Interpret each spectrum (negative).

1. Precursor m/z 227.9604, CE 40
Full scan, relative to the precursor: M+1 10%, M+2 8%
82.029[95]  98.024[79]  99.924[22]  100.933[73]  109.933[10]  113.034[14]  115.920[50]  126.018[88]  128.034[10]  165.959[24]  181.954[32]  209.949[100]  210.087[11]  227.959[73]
Reads as inorganic or metal-containing ion. Observed at 1.6 min.

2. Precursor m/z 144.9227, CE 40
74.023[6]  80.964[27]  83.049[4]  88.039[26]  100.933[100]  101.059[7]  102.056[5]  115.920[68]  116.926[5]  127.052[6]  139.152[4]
Reads as inorganic or metal-containing ion. Observed at 1.6 min.

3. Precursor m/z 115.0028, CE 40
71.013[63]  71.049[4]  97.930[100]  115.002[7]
Tentative composition C4H3O4-. May be an in-source fragment. The spectrum may be mixed. Observed at 1.6 min.

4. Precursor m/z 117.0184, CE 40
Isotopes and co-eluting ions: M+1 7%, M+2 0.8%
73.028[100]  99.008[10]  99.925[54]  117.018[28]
[M-H]- of C4H6O4; best candidate, uncertain: Succinic acid, O=C(O)CCC(=O)O. Observed at 1.6 min.
Annotated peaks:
117.018 = C4H5O4- (precursor)
99.008 = C4H3O3- (H2O lost)
73.028 = C3H5O2- (CO2 lost)
Ranked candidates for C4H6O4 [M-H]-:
Succinic acid, O=C(O)CCC(=O)O: 0.65
not listed: 0.35

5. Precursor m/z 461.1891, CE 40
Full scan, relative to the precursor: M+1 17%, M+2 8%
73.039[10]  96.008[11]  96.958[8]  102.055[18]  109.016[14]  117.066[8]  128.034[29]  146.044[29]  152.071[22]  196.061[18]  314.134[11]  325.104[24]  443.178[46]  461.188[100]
Losses from the precursor: H2O to 443.178. By mass alone: 128.034 C5H6NO3-, 102.055 C4H8NO2-, 73.039 C2H5N2O-. Formula candidates: C18H29N4O10-, score 0.42; C23H29N2O8-, score 0.15. Observed at 1.6 min.

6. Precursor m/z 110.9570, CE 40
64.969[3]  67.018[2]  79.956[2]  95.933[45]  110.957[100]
[M-H]- of CH4O2S2; best candidate, uncertain: (sulfanylsulfonyl)methane, CS(=O)(=O)S. The spectrum may be mixed. Observed at 1.6 min.
Annotated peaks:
110.957 = CH3O2S2- (precursor)
64.969 = HO2S- (CH2S lost)
Ranked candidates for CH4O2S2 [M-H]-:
(sulfanylsulfonyl)methane, CS(=O)(=O)S: 0.52
sulfinosulfanylmethane, CSS(=O)O: 0.14
not listed: 0.34

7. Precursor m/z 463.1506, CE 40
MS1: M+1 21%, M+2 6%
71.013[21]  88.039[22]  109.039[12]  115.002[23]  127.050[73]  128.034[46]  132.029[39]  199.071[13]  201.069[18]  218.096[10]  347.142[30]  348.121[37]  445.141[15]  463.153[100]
Likely formula C14H26N2O8 ([M+CF3COO]-, ion C16H26F3N2O10-). This ion alone may not settle the call. Observed at 1.6 min.
Annotated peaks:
463.153 = C16H26F3N2O10- (precursor)
445.141 = C16H24F3N2O9- (H2O lost)
132.029 = C4H6NO4-
115.002 = C4H3O4-
109.039 = C5H5N2O-
88.039 = C3H6NO2-
71.013 = C3H3O2-

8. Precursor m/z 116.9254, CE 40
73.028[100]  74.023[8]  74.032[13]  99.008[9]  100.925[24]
Unknown. The spectrum may be mixed. Observed at 1.6 min.
